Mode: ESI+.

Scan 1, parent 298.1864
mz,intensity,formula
70.065,15,
87.044,50,C4H7O2+
89.060,33,C4H9O2+
103.039,57,C4H7O3+ loss of C8H21NO4
112.087,18,
114.091,55,
121.086,17,C5H13O3+ loss of C7H15NO4
131.071,22,C6H11O3+ loss of C6H17NO4
133.086,40,C6H13O3+ loss of C6H15NO4
140.068,21,
207.123,49,C9H19O5+ loss of C3H9NO2
235.118,30,C10H19O6+ loss of C2H9NO
239.126,17,
253.128,100,C10H21O7+ loss of C2H7N
-> Ion formula C12H28NO7+; adduct and structure open. A better scan would help confirm this. (p = 0.93). tR 1.2 min.

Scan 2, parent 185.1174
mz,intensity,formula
84.960,100,
85.065,50,C5H9O+ loss of C5H8O2
102.970,19,
107.086,26,C8H11+ loss of C2H6O3
109.065,41,C7H9O+ loss of C3H8O2
113.964,24,
117.980,18,
125.060,40,C7H9O2+ loss of C3H8O
126.055,22,
139.076,19,C8H11O2+ loss of C2H6O
143.997,26,
151.076,32,C9H11O2+ loss of CH6O
167.070,23,
167.107,33,C10H15O2+ loss of H2O
-> C10H17O3+; most likely C10H16O3 as [M+H]+. No structure assigned. (p = 0.83). tR 1.2 min.

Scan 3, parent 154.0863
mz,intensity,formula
72.937,39,
81.070,14,C6H9+ loss of C2H3NO2
93.070,14,C7H9+ loss of CH3NO2
94.065,27,C6H8N+ loss of C2H4O2
95.049,23,C6H7O+ loss of C2H5NO
97.065,18,C6H9O+ loss of C2H3NO
109.065,19,C7H9O+ loss of CH3NO
111.044,15,C6H7O2+ loss of C2H5N
112.076,44,C6H10NO+ loss of C2H2O
113.060,16,C6H9O2+ loss of C2H3N
113.964,100,
114.092,17,
131.974,38,
154.086,19,precursor
-> Tentative composition C8H12NO2+. (p = 0.85). tR 1.2 min.

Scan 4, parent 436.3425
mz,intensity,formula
52.974,7,
57.070,14,C4H9+
58.017,8,
71.086,16,C5H11+
76.015,7,
89.060,10,
99.045,7,C5H7O2+
140.068,12,
149.024,100,C8H5O3+
248.830,8,
-> Likely Diisononyl phthalate, CC(C)CCCCCCOC(=O)c1ccccc1C(=O)OCCCCCCC(C)C or a close isomer (C26H42O4, [M+NH4]+). Class: Benzene and substituted derivatives. (p = 0.83). tR 1.2 min.
Candidates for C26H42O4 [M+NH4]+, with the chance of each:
- Diisononyl phthalate, CC(C)CCCCCCOC(=O)c1ccccc1C(=O)OCCCCCCC(C)C 41%
- Bis(3,5,5-trimethylhexyl) phthalate, CC(CCOC(=O)c1ccccc1C(=O)OCCC(C)CC(C)(C)C)CC(C)(C)C 6%
- Dinonyl phthalate, CCCCCCCCCOC(=O)c1ccccc1C(=O)OCCCCCCCCC 4%
- none of these 49%

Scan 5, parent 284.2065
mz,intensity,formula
70.065,9,
89.060,72,C4H9O2+ loss of C8H21NO4
103.039,5,C4H7O3+ loss of C8H23NO3
112.087,8,
133.086,58,C6H13O3+ loss of C6H17NO3
134.089,3,
151.096,4,C6H15O4+ loss of C6H15NO2
177.112,8,
195.123,4,
223.094,4,
239.149,100,C10H23O6+ loss of C2H7N
240.152,14,
-> Tentatively 3,6,9,12,15-Pentaoxaheptadecan-1-ol, CCOCCOCCOCCOCCOCCO (C12H26O6, [M+NH4]+). Class: Organooxygen compounds. (p = 0.54). tR 1.2 min.
Candidates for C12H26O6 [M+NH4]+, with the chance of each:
- 3,6,9,12,15-Pentaoxaheptadecan-1-ol, CCOCCOCCOCCOCCOCCO 54%
- none of these 46%

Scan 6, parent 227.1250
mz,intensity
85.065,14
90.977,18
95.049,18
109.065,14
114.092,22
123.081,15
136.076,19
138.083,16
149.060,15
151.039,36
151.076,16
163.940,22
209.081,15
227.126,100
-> Tentative composition C10H20NaO4+. This spectrum alone may not be enough to confirm it. tR 1.2 min.

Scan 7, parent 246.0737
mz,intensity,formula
88.076,11,C4H10NO+ loss of C7H3NaO3
95.086,5,C7H11+ loss of C4H2NNaO4
97.065,6,C6H9O+ loss of C5H4NNaO3
99.044,9,C5H7O2+ loss of C6H6NNaO2
113.060,5,C6H9O2+ loss of C5H4NNaO2
123.081,6,C8H11O+ loss of C3H2NNaO3
124.087,17,
125.060,7,C7H9O2+ loss of C4H4NNaO2
151.076,6,C9H11O2+ loss of C2H2NNaO2
165.091,5,C10H13O2+ loss of CNNaO2
187.096,29,
193.086,5,C11H13O3+ loss of NNaO
211.096,7,
246.074,100,precursor
-> Tentative composition C11H13NNaO4+. A better scan would help confirm this. (p = 0.84). tR 1.3 min.

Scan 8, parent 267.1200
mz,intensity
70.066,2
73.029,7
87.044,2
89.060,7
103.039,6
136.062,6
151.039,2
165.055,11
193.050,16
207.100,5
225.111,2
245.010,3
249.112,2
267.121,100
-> Precursor loses C2H4O2 to 207.100. Small ions: 103.039 C4H7O3+, 89.060 C4H9O2+, 87.044 C4H7O2+, 73.029 C3H5O2+, 70.066 C4H8N+. Formula: undetermined. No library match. tR 1.3 min.

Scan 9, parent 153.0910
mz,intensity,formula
56.965,27,
79.055,21,C6H7+ loss of C3H6O2
93.070,45,C7H9+ loss of C2H4O2
95.049,29,C6H7O+ loss of C3H6O
107.049,27,C7H7O+ loss of C2H6O
107.086,100,C8H11+ loss of CH2O2
109.065,16,C7H9O+ loss of C2H4O
111.044,40,C6H7O2+ loss of C3H6
111.968,18,
125.060,33,C7H9O2+ loss of C2H4
125.096,21,C8H13O+ loss of CO
135.081,18,C9H11O+ loss of H2O
136.076,25,
153.091,21,precursor
-> C9H13O2+; most likely C9H12O2 as [M+H]+. No structure assigned. (p = 0.86). tR 1.3 min.

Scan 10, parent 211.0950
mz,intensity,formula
87.044,16,C4H7O2+ loss of C7H8O2
89.060,5,C4H9O2+ loss of C7H6O2
105.034,55,C7H5O+ loss of C4H10O3
106.037,6,
117.039,4,
123.081,4,C8H11O+ loss of C3H4O3
149.060,100,C9H9O2+ loss of C2H6O2
149.094,6,
150.063,12,
151.074,9,
166.086,4,
192.102,4,
193.086,4,C11H13O3+ loss of H2O
211.094,18,precursor
-> Tentative composition C11H15O4+. A better scan would help confirm this. (p = 0.52). tR 1.3 min.
Candidates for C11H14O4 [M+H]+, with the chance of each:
- 2-(2-Hydroxyethoxy)ethyl benzoate, O=C(OCCOCCO)c1ccccc1 31%
- none of these 69%

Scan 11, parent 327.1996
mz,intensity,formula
70.066,4,
73.029,10,C3H5O2+
87.044,15,C4H7O2+
89.060,100,C4H9O2+
98.985,5,
114.067,4,
133.086,55,C6H13O3+ loss of C8H18O5
177.113,6,C8H17O4+ loss of C6H14O4
283.176,18,C12H27O7+ loss of C2H4O
-> Tentatively heptaethylene glycol, OCCOCCOCCOCCOCCOCCOCCO (C14H30O8, [M+H]+). Class: Organooxygen compounds. (p = 0.59). tR 1.3 min.
Candidates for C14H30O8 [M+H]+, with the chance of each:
- heptaethylene glycol, OCCOCCOCCOCCOCCOCCOCCO 59%
- none of these 41%

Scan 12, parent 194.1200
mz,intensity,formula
58.066,12,C3H8N+ loss of C8H8O2
59.050,2,C3H7O+ loss of C8H9NO
87.044,9,C4H7O2+ loss of C7H9N
89.060,30,
107.049,4,C7H7O+ loss of C4H9NO
107.086,2,C8H11+ loss of C3H5NO2
133.086,7,
135.044,44,C8H7O2+ loss of C3H9N
135.080,3,C9H11O+ loss of C2H5NO
136.048,4,
138.066,2,
149.096,3,C10H13O+ loss of CH3NO
170.973,4,
194.118,100,precursor
-> C11H16NO2+; most likely C11H15NO2 as [M+H]+. No structure assigned. (p = 0.86). tR 1.3 min.

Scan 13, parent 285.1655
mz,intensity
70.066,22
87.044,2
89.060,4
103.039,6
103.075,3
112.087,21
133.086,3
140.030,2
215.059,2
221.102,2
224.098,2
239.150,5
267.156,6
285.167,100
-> Precursor loses H2O to 267.156. Small ions: 103.039 C4H7O3+, 89.060 C4H9O2+, 87.044 C4H7O2+, 70.066 C4H8N+. Formula: undetermined. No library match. tR 1.3 min.

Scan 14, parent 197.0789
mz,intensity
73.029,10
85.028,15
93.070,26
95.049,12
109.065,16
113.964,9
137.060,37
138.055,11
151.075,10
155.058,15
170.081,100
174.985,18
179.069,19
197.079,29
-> Tentative composition C8H14NaO4+. A better scan would help confirm this. tR 1.3 min.

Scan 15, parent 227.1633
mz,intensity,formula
71.050,28,C4H7O+ loss of C9H16O2
109.101,42,C8H13+ loss of C5H10O3
123.081,46,C8H11O+ loss of C5H12O2
127.112,25,C8H15O+ loss of C5H8O2
136.076,100,
137.079,60,
138.082,64,
151.039,25,
151.112,67,C10H15O+ loss of C3H8O2
167.060,36,
180.092,27,
184.086,36,
191.143,26,C13H19O+ loss of 2 H2O
209.154,51,C13H21O2+ loss of H2O
-> C13H23O3+; most likely C13H22O3 as [M+H]+. No structure assigned. (p = 0.94). tR 1.3 min.

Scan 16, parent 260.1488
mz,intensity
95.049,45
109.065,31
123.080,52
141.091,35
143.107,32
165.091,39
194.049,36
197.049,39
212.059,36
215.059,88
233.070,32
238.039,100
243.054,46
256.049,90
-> Tentative composition C12H22NO5+. tR 1.3 min.

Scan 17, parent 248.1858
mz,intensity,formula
85.065,53,C5H9O+ loss of C7H17NO3
95.049,18,C6H7O+ loss of C6H19NO3
107.086,14,C8H11+ loss of C4H15NO4
109.065,16,C7H9O+ loss of C5H17NO3
121.101,19,C9H13+ loss of C3H13NO4
124.087,34,
149.096,20,C10H13O+ loss of C2H13NO3
153.091,17,C9H13O2+ loss of C3H13NO2
155.070,16,
161.096,15,
167.107,100,C10H15O2+ loss of C2H11NO2
185.118,31,C10H17O3+ loss of C2H9NO
195.102,19,
213.114,21,
-> C12H26NO4+; most likely C12H22O4 as [M+NH4]+. No structure assigned. (p = 0.81). tR 1.3 min.

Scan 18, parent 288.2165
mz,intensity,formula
90.977,23,
107.049,8,C7H7O+ loss of C8H23NO3
119.086,8,C9H11+ loss of C6H19NO4
147.117,31,C11H15+ loss of C4H15NO4
167.106,8,
171.116,9,
189.127,100,C13H17O+ loss of C2H13NO3
190.131,19,
207.138,8,C13H19O2+ loss of C2H11NO2
220.936,8,
237.908,9,
246.074,81,
247.077,8,
288.218,8,precursor
-> Tentative composition C15H30NO4+. A better scan would help confirm this. (p = 0.70). tR 1.3 min.

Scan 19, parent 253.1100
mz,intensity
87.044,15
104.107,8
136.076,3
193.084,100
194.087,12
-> Small ions: 87.044 C4H7O2+. Formula: undetermined. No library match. tR 1.3 min.

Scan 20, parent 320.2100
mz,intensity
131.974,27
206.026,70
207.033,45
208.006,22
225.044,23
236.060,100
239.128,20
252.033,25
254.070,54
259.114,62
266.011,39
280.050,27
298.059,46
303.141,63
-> Formula: undetermined. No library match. tR 1.3 min.

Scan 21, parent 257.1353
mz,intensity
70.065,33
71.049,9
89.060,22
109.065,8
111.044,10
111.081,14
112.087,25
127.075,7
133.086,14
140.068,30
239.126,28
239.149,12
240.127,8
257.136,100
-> Small ions: 133.086 C6H13O3+, 89.060 C4H9O2+, 71.049 C4H7O+. Formula: undetermined. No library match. tR 1.3 min.

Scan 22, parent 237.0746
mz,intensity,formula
55.935,5,
58.066,5,
86.060,6,
87.044,35,C4H7O2+ loss of C6H7NaO3
95.049,10,C6H7O+ loss of C4H7NaO4
137.060,15,C8H9O2+ loss of C2H5NaO3
155.107,25,
177.055,12,C10H9O3+ loss of H5NaO2
183.912,5,
195.063,5,C8H12NaO4+ loss of C2H2O
201.076,10,C9H13O5+ loss of CHNa
208.061,17,
213.923,14,
237.073,100,precursor
-> C10H14NaO5+; most likely C10H14O5 as [M+Na]+. No structure assigned. A better scan would help confirm this. (p = 0.70). tR 1.4 min.

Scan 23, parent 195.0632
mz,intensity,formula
58.066,25,
89.060,52,C4H9O2+ loss of C4H3NaO2
93.070,18,C7H9+ loss of CH3NaO4
107.086,8,
113.964,11,
131.975,8,
133.086,12,
135.044,60,C8H7O2+ loss of H5NaO2
135.080,8,
136.048,9,
137.060,11,C8H9O2+ loss of H3NaO2
149.096,8,
150.091,9,
195.063,100,precursor
-> Tentative composition C8H12NaO4+. A better scan would help confirm this. (p = 0.77). tR 1.4 min.

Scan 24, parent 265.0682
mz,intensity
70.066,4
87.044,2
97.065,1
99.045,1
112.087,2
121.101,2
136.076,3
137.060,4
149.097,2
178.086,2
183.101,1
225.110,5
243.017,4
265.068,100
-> Small ions: 99.045 C5H7O2+, 87.044 C4H7O2+, 70.066 C4H8N+. Formula: undetermined. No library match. tR 1.4 min.

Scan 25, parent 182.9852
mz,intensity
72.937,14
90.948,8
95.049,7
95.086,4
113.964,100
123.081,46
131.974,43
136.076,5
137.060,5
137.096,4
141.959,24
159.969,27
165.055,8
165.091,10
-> Probably not a sample metabolite as such: iron adduct ion, FeC5H7N2O2+. A better scan would help confirm this. (p = 0.92). tR 1.4 min.

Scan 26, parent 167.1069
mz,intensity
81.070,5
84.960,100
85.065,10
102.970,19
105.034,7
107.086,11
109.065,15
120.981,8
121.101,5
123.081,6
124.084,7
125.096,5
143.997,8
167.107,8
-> C10H15O2+; most likely C10H14O2 as [M+H]+. No structure assigned. Some main peaks are unassigned, so the spectrum may be mixed. tR 1.4 min.

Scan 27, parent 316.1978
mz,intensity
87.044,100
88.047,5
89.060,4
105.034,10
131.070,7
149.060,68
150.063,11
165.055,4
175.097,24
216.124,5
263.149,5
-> Small ions: 87.044 C4H7O2+. Formula: undetermined. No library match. tR 1.4 min.

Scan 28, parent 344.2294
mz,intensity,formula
87.044,100,C4H7O2+
89.060,55,C4H9O2+
97.029,14,C5H5O2+
105.034,36,C7H5O+
131.070,10,C6H11O3+
133.086,39,C6H13O3+
137.060,10,C8H9O2+
163.076,45,C10H11O2+ loss of C4H23NO6
164.079,12,
175.097,30,C8H15O4+ loss of C6H19NO4
177.113,9,C8H17O4+ loss of C6H17NO4
181.049,14,
263.149,16,C12H23O6+ loss of C2H11NO2
327.200,20,C14H31O8+ loss of NH3
-> [M+NH4]+ of C14H30O8, probably heptaethylene glycol, OCCOCCOCCOCCOCCOCCOCCO. (p = 0.71). tR 1.4 min.
Candidates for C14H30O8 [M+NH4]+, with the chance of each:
- heptaethylene glycol, OCCOCCOCCOCCOCCOCCOCCO 71%
- none of these 29%

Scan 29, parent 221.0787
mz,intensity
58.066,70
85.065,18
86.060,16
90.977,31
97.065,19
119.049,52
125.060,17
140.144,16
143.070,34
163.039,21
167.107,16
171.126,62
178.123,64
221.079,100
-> C10H14NaO4+; most likely C10H14O4 as [M+Na]+. No structure assigned. tR 1.4 min.

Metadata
Sample origin: Homo sapiens
Instrument: Q Exactive
Study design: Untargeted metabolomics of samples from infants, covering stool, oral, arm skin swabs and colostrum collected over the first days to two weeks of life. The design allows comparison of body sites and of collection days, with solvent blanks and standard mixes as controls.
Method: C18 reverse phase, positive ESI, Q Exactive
Extract: ethanol-water (9:1)
Time: day 0
Material: feces
Accession: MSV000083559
